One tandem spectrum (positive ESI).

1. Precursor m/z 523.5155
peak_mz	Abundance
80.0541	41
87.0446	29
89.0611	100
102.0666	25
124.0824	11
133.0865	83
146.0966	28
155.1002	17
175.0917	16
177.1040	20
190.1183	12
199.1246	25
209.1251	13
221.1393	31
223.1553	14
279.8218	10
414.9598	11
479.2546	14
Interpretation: Fragments with one fitting formula: 146.0966 C10H12N+, 89.0611 C4H9O2+, 87.0446 C4H7O2+. Possible markers: 89.0611 (polyethylene glycol unit). RT = 4.1 min

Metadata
Organism or sample type: Homo sapiens
Acquired on: impact
Extract: ethanol-water (9:1)
Clinical group: healthy
Material: feces
Time: day 24
Method: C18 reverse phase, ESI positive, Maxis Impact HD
Dataset: Malawi Legume Study
MassIVE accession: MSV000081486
